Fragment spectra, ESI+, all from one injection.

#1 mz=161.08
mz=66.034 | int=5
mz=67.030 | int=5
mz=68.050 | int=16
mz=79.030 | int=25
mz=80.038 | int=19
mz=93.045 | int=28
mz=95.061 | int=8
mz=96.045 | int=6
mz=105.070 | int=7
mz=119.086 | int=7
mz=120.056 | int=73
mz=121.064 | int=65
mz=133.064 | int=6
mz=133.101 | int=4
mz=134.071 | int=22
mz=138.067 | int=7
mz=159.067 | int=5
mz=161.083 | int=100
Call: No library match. No confident formula. Fragments with one fitting formula: 96.045 C5H6NO+, 95.061 C5H7N2+, 93.045 C5H5N2+, 79.030 C4H3N2+, 67.030 C3H3N2+, 66.034 C4H4N+. RT = 9.5 min

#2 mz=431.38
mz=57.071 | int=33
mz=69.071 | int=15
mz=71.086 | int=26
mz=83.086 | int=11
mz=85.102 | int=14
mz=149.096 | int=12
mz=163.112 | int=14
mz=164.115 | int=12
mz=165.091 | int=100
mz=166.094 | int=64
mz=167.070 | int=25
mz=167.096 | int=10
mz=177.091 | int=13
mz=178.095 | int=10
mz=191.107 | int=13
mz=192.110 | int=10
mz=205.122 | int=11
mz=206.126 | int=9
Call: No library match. No confident formula. Fragments with one fitting formula: 163.112 C11H15O+, 149.096 C10H13O+, 85.102 C6H13+, 83.086 C6H11+, 71.086 C5H11+, 69.071 C5H9+. RT = 9.5 min

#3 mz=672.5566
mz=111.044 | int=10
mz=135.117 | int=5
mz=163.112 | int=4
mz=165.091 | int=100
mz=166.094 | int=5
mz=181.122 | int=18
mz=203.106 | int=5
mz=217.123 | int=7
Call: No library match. No confident formula. Fragments with one fitting formula: 111.044 C6H7O2+. RT = 9.4 min

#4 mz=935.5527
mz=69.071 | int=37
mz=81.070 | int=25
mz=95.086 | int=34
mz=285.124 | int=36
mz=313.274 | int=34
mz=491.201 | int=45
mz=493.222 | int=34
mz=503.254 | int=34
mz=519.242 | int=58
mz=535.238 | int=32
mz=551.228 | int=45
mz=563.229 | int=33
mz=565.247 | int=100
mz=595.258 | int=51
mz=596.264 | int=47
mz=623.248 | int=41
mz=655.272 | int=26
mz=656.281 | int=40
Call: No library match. No confident formula. Fragments with one fitting formula: 95.086 C7H11+, 81.070 C6H9+, 69.071 C5H9+. RT = 9.5 min

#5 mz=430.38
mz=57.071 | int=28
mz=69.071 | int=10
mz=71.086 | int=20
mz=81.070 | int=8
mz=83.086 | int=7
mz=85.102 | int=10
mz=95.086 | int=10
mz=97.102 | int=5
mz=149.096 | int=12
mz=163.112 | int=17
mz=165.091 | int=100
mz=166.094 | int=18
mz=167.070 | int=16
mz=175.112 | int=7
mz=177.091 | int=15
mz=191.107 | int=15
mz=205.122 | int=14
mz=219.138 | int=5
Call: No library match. No confident formula. Fragments with one fitting formula: 163.112 C11H15O+, 149.096 C10H13O+, 97.102 C7H13+, 95.086 C7H11+, 85.102 C6H13+, 83.086 C6H11+, 81.070 C6H9+, 71.086 C5H11+, 69.071 C5H9+. RT = 9.5 min

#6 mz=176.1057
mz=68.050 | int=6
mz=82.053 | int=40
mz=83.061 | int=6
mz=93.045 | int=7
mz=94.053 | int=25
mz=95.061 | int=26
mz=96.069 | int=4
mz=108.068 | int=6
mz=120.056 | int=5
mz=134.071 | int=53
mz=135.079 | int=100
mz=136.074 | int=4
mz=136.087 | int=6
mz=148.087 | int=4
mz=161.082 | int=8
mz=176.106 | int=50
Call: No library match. No confident formula. Fragments with one fitting formula: 136.087 C7H10N3+, 134.071 C7H8N3+, 120.056 C6H6N3+, 68.050 C4H6N+. RT = 9.5 min

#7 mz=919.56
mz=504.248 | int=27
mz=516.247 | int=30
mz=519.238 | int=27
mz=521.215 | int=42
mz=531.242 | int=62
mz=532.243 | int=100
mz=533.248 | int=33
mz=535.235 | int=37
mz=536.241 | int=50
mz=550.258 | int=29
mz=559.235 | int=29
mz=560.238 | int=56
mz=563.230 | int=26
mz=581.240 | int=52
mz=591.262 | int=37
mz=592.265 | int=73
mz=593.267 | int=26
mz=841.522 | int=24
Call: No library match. No confident formula. RT = 9.4 min

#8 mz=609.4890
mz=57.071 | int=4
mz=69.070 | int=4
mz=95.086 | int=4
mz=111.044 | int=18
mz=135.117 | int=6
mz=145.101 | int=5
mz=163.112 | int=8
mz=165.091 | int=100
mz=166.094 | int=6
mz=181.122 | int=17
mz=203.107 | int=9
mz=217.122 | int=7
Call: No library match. No confident formula. Fragments with one fitting formula: 163.112 C11H15O+, 111.044 C6H7O2+. RT = 9.4 min

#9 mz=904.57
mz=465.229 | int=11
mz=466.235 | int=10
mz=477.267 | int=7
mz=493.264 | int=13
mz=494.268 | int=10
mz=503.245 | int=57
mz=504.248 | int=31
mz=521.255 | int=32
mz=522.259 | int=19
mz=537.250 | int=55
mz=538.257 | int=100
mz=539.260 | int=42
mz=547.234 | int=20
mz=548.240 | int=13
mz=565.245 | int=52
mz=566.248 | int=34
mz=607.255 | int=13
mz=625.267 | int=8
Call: Best ion formula, uncertain: C55H75N4O7+. What was isolated is the M+1 isotope of that ion. RT = 9.5 min

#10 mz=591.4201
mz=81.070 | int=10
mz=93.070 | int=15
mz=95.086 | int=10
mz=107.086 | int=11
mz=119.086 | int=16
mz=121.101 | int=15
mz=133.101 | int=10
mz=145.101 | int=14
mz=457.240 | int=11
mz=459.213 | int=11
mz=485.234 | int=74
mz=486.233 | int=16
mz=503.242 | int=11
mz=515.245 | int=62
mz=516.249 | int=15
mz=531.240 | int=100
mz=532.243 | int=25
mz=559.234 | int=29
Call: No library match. No confident formula. Fragments with one fitting formula: 145.101 C11H13+, 119.086 C9H11+, 107.086 C8H11+, 95.086 C7H11+, 93.070 C7H9+, 81.070 C6H9+. RT = 9.5 min

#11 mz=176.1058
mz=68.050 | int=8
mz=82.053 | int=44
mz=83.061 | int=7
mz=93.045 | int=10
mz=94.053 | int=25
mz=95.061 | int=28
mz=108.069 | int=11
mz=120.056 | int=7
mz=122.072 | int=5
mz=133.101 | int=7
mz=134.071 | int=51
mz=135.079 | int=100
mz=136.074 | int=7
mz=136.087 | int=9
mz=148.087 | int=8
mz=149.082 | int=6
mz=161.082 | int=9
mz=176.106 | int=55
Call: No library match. No confident formula. Fragments with one fitting formula: 161.082 C8H9N4+, 149.082 C7H9N4+, 148.087 C8H10N3+, 136.087 C7H10N3+, 134.071 C7H8N3+, 120.056 C6H6N3+, 68.050 C4H6N+. RT = 9.5 min

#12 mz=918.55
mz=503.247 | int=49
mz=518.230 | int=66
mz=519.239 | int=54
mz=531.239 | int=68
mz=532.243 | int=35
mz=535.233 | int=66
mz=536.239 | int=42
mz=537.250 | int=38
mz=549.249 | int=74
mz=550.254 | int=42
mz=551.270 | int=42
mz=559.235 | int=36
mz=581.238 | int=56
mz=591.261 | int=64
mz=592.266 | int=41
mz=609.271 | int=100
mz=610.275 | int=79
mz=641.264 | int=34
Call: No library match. No confident formula. RT = 9.5 min

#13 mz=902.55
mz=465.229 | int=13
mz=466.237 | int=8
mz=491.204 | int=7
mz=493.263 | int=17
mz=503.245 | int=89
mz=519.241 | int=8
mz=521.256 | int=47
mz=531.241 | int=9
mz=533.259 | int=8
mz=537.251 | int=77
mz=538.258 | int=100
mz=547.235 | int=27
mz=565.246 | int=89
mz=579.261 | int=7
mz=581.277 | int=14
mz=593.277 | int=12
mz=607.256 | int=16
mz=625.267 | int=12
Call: Best ion formula, uncertain: C55H73N4O7+. What was isolated is the M+1 isotope of that ion. RT = 9.5 min

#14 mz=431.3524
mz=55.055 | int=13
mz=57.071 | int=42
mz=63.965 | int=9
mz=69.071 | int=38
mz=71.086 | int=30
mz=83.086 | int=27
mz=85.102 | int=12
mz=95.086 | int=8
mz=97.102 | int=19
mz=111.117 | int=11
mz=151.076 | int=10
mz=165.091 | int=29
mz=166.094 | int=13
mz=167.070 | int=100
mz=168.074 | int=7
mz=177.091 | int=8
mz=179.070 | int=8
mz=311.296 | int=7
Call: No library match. No confident formula. Fragments with one fitting formula: 111.117 C8H15+, 97.102 C7H13+, 95.086 C7H11+, 85.102 C6H13+, 83.086 C6H11+, 71.086 C5H11+, 69.071 C5H9+. RT = 9.5 min

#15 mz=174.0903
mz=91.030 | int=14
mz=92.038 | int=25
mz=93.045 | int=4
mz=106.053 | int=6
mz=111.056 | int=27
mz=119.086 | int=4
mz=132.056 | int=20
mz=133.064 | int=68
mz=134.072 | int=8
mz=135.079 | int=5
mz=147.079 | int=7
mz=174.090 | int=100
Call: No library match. No confident formula. Fragments with one fitting formula: 132.056 C7H6N3+, 119.086 C9H11+. RT = 9.5 min

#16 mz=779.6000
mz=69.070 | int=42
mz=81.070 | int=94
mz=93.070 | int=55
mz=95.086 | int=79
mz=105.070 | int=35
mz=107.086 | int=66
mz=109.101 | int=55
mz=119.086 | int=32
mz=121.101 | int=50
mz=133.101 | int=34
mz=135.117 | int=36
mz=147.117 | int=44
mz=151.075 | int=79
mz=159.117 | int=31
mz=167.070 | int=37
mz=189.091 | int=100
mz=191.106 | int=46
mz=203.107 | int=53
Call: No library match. No confident formula. Fragments with one fitting formula: 159.117 C12H15+, 119.086 C9H11+, 109.101 C8H13+, 107.086 C8H11+, 105.070 C8H9+, 95.086 C7H11+, 93.070 C7H9+, 81.070 C6H9+, 69.070 C5H9+. RT = 9.4 min

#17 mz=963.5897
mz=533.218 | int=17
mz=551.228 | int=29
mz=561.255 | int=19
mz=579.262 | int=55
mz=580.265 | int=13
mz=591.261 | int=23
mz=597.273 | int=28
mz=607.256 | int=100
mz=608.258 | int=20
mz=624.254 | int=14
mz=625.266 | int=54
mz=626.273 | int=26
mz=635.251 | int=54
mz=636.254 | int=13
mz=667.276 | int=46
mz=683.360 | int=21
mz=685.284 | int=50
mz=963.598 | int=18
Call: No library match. No confident formula. RT = 9.4 min

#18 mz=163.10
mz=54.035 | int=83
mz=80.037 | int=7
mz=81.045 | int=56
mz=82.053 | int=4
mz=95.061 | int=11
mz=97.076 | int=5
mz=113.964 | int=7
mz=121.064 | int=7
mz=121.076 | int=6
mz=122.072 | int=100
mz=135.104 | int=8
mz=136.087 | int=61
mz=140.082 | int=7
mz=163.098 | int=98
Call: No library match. No confident formula. Fragments with one fitting formula: 122.072 C6H8N3+, 121.076 C7H9N2+, 95.061 C5H7N2+, 81.045 C4H5N2+. RT = 9.5 min

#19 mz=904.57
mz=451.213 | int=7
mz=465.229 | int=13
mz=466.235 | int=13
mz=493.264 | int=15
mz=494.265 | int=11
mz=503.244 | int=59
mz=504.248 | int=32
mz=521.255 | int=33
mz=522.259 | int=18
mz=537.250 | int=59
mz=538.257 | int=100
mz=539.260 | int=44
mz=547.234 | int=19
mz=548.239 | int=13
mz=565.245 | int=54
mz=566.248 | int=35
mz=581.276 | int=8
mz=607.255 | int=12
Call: Best ion formula, uncertain: C55H75N4O7+. What was isolated is the M+1 isotope of that ion. RT = 9.5 min

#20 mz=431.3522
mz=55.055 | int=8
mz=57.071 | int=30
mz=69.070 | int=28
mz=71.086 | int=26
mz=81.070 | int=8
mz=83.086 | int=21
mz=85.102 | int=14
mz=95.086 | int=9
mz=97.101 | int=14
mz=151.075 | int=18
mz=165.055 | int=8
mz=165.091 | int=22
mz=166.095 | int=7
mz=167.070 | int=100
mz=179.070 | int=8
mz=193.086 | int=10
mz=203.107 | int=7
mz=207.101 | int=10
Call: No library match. No confident formula. Fragments with one fitting formula: 97.101 C7H13+, 95.086 C7H11+, 85.102 C6H13+, 83.086 C6H11+, 81.070 C6H9+, 71.086 C5H11+, 69.070 C5H9+, 55.055 C4H7+. RT = 9.4 min

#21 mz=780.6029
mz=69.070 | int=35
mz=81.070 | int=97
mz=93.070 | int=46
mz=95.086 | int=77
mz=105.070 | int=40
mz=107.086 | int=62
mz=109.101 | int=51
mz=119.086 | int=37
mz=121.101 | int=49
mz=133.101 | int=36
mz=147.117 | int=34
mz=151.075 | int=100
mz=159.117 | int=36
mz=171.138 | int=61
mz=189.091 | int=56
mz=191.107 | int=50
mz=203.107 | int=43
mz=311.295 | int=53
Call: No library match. No confident formula. Fragments with one fitting formula: 159.117 C12H15+, 119.086 C9H11+, 109.101 C8H13+, 107.086 C8H11+, 105.070 C8H9+, 95.086 C7H11+, 93.070 C7H9+, 81.070 C6H9+, 69.070 C5H9+. RT = 9.4 min

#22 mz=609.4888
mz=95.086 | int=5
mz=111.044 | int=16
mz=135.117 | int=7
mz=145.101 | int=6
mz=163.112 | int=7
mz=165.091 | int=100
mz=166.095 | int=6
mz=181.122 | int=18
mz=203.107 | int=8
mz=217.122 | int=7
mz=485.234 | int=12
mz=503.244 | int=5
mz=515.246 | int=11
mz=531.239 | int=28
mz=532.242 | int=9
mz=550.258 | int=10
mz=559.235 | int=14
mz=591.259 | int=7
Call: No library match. No confident formula. Fragments with one fitting formula: 163.112 C11H15O+, 145.101 C11H13+, 111.044 C6H7O2+, 95.086 C7H11+. RT = 9.5 min

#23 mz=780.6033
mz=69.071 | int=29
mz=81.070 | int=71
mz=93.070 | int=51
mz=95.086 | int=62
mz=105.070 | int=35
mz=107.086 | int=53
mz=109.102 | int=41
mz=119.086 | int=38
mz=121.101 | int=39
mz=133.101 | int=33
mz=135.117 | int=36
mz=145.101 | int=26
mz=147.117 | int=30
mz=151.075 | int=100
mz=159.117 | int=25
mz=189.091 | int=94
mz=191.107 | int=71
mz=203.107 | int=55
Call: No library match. No confident formula. Fragments with one fitting formula: 159.117 C12H15+, 145.101 C11H13+, 119.086 C9H11+, 109.102 C8H13+, 107.086 C8H11+, 105.070 C8H9+, 95.086 C7H11+, 93.070 C7H9+, 81.070 C6H9+, 69.071 C5H9+. RT = 9.4 min

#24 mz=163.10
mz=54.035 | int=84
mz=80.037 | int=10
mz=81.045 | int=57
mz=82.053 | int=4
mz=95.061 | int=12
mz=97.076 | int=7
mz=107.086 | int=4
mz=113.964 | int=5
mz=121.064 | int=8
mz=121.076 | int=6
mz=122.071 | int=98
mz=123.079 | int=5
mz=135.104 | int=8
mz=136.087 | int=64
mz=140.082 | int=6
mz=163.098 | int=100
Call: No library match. No confident formula. Fragments with one fitting formula: 95.061 C5H7N2+, 81.045 C4H5N2+. RT = 9.4 min

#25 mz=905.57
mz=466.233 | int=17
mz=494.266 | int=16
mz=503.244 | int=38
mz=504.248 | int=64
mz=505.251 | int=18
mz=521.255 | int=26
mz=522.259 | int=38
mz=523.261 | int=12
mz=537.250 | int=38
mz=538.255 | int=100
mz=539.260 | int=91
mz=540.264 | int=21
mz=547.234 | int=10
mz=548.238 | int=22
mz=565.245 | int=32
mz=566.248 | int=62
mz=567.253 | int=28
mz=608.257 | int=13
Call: [M+H]+ of C55H74N4O7; a weak lead is C=Cc1c(C)c2cc3nc(c4c5nc(cc6[nH]c(cc1[nH]2)c(C)c6CC)C(C)=C5C(=O)OC4(O)C(=O)OC)C(CCC(=O)OCC=C(C)CCCC(C)CCCC(C)CCCC(C)C)C3C or something close to it. Class: Tetrapyrroles and derivatives. What was isolated is the M+2 isotope of that ion. RT = 9.5 min

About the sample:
Species: Euphorbiaceae
MS platform: Q-Exactive Plus
Preparation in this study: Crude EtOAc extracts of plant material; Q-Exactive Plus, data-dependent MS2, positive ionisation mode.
Setting: New Caledonia
Method: Q-Exactive Plus, ddMS2, positive mode
Material: plant crude extract
Extract: ethyl acetate
Study: New Caledonian Euphorbiaceae part1
